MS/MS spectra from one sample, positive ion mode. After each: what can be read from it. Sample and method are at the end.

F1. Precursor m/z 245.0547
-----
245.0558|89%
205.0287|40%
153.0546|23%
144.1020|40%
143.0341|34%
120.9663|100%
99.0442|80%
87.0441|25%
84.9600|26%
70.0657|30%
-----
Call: By mass alone: 87.0441 C4H7O2+, 70.0657 C4H8N+. Often a marker: 70.0657 (proline immonium); isomers are possible. Eluted at 0.5 min.

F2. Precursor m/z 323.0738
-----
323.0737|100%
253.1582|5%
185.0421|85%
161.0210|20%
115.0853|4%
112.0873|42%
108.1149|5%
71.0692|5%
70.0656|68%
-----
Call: Precursor loses C6H10O5 to 161.0210. By mass alone: 70.0656 C4H8N+. Often a marker: 70.0656 (proline immonium); isomers are possible. Eluted at 0.7 min.

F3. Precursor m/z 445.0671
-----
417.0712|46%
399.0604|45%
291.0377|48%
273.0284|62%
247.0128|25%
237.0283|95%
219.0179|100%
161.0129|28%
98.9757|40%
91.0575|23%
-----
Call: Likely metal adduct ion. Estimated probability 0.63. Eluted at 1.4 min.

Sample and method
Organism or sample type: Homo sapiens
Mass spectrometer: Q Exactive
Sample metadata: time: day 14; extract: ethanol-water (9:1); material: arm skin swab; method: C18 reverse phase, positive ESI, Q Exactive
Keywords: SEED, untargeted metabolomics, fecal
